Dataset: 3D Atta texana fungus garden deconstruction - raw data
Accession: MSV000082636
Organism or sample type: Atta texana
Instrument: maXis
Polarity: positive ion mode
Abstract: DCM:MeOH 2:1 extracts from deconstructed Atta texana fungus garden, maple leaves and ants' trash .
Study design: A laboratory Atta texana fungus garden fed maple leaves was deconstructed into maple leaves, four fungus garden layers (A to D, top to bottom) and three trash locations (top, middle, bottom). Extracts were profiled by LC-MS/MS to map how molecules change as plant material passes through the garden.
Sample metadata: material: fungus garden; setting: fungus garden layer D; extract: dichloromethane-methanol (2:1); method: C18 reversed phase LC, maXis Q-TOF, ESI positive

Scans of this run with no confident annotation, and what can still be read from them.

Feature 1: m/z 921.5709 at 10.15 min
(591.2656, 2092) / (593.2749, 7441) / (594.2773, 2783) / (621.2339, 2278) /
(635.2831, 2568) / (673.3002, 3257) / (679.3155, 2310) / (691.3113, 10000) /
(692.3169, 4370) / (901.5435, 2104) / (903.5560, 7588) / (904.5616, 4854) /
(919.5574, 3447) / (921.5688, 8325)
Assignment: Fragment formulas: 635.2831 C37H39N4O6+, 593.2749 C35H37N4O5+. Best ion formula, uncertain: C55H77N4O8+. Estimated probability 0.57.

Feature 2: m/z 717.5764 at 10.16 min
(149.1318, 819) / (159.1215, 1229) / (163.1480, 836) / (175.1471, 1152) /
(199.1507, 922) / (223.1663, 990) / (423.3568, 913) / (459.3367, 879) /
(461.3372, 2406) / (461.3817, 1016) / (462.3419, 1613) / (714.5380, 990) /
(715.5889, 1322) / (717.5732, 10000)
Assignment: Fragments with one fitting formula: 163.1480 C12H19+, 149.1318 C11H17+.

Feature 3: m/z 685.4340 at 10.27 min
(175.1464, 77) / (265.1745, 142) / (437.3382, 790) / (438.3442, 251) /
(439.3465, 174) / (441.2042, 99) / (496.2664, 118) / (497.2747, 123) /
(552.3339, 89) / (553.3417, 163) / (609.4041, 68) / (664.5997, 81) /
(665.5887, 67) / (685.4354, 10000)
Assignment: Best ion formula, uncertain: C42H63NaO4P+. This ion alone may not settle the call.

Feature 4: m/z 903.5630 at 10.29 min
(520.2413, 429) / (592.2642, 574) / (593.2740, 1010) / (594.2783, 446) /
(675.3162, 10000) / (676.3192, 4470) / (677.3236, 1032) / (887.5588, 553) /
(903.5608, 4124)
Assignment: Best ion formula, uncertain: C55H75N4O7+. This scan alone may not settle the call. Estimated probability 0.79.

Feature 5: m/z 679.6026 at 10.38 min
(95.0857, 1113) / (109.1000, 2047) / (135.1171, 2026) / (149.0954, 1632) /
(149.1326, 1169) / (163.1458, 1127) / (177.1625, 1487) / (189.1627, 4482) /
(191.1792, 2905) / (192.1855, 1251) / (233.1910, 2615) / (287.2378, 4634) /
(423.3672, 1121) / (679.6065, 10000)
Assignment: Fragments with one fitting formula: 149.1326 C11H17+, 135.1171 C10H15+, 95.0857 C7H11+.

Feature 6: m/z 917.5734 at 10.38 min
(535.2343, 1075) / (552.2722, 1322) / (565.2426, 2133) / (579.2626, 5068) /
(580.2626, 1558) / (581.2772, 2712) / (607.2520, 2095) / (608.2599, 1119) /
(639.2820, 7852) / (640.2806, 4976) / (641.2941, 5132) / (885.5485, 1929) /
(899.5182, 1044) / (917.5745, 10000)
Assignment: Precursor loses CH4O to 885.5485.

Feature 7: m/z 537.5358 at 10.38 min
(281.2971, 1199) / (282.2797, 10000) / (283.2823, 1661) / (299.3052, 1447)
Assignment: [M+H]+ of C34H68N2O2; a weak lead is N-[2-(hexadecanoylamino)ethyl]hexadecanamide, CCCCCCCCCCCCCCCC(=O)NCCNC(=O)CCCCCCCCCCCCCCC or something close to it. Estimated probability 0.68.
Candidates for C34H68N2O2 [M+H]+, with the chance of each: N-[2-(hexadecanoylamino)ethyl]hexadecanamide, CCCCCCCCCCCCCCCC(=O)NCCNC(=O)CCCCCCCCCCCCCCC, p=0.68; something else, p=0.32

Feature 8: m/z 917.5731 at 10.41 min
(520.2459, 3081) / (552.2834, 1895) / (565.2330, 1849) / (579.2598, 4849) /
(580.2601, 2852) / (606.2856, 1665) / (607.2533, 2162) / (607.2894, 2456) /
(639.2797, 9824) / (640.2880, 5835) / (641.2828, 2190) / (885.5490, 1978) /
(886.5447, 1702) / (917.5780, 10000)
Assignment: Precursor loses CH4O to 885.5490.
